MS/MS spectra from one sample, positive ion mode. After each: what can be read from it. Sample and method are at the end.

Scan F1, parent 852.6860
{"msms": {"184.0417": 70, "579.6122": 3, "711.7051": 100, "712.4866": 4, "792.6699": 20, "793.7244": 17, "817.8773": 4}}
Best ion formula, uncertain: C50H95NO7P+. A better scan would help confirm this. Retention time: 1457 s.

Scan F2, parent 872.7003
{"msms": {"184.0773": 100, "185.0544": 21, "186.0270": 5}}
Best ion formula, uncertain: C50H97NO8P+. The selected precursor is its M+2 isotope peak. Retention time: 1464 s.

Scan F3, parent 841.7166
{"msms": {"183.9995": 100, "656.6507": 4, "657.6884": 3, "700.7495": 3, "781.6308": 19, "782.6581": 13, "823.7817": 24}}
Best ion formula, uncertain: C49H98N2O6P+. A better scan would help confirm this. Retention time: 1468 s.

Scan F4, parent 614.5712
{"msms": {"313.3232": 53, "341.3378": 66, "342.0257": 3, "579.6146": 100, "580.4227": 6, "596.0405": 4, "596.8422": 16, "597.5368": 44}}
Best ion formula, uncertain: C37H76NO5+. A better scan would help confirm this. Much of the strong signal is not assigned to this ion. Retention time: 1470 s.

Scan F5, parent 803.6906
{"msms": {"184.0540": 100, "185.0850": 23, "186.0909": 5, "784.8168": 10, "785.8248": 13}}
Best ion formula, uncertain: C46H94N2O6P+. The selected precursor is its M+2 isotope peak. Retention time: 1446 s.

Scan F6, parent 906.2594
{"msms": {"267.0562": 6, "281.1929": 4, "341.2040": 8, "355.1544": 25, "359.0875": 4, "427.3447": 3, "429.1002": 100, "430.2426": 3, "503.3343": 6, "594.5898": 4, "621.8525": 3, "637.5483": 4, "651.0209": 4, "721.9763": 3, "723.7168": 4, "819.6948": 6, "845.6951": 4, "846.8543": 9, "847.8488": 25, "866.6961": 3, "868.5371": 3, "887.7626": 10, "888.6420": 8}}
Reads as siloxane background ion. A better scan would help confirm this. Retention time: 1465 s.

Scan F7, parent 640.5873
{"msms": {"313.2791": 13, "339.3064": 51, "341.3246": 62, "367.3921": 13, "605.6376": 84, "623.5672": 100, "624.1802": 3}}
Best ion formula, uncertain: C39H78NO5+. Retention time: 1472 s.

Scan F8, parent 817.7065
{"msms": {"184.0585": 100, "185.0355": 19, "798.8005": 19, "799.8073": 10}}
Best ion formula, uncertain: C47H96N2O6P+. The selected precursor is its M+2 isotope peak. Retention time: 1471 s.

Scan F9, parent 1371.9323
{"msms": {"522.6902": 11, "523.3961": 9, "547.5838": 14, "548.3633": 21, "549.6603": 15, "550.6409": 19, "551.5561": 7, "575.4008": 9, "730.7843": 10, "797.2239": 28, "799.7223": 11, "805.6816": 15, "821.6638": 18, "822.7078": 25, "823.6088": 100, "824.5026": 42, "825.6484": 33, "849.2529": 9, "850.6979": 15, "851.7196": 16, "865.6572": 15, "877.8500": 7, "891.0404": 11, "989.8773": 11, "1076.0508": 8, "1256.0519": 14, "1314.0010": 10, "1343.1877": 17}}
Best ion formula, uncertain: C75H137O17P2+. Another ion of the same compound would help confirm this. Much of the strong signal is not assigned to this ion. Retention time: 1449 s.

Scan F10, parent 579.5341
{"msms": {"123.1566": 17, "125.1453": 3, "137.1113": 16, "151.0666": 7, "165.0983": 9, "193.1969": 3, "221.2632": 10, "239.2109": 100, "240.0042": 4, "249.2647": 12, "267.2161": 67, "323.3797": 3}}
The ion is C37H71O4+. A better scan would help confirm this. Retention time: 1475 s.

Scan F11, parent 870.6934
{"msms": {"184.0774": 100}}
The ion is C50H97NO8P+. Retention time: 1461 s.

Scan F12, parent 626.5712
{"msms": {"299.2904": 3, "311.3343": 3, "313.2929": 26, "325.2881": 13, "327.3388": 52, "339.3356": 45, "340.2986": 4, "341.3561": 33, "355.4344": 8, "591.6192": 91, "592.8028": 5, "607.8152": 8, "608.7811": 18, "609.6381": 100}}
Best ion formula, uncertain: C38H76NO5+. A better scan would help confirm this. Much of the strong signal is not assigned to this ion. Retention time: 1452 s.

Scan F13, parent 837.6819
{"msms": {"146.9820": [10, "C2H5NaO4P+"], "184.0736": 5, "654.6171": 100, "778.6102": [37, "C44H86NNaO6P+"]}}
Probably SM 42:1;O2, C47H95N2O6P, as [M+Na]+. Retention time: 1476 s.

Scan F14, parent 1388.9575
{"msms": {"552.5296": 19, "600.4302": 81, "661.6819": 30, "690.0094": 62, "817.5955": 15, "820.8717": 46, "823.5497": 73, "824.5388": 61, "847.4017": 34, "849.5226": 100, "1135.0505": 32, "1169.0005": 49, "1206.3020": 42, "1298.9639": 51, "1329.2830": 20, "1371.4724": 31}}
Best ion formula, uncertain: C75H140NO17P2+. Another ion of the same compound would help confirm this. Retention time: 1452 s.

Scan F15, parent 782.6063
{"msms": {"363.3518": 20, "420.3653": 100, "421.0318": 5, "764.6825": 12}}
Best ion formula, uncertain: C45H85NO7P+. Retention time: 1445 s.

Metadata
Sample origin: Homo sapiens
MS platform: LTQ Orbitrap Velos
Dose: 30 uM
Strain: Huh7 cell line
Method: positive ion mode lipidomics, LC-MS/MS
Time: 72 h
Material: cultured cells (lipid extract)
Dataset: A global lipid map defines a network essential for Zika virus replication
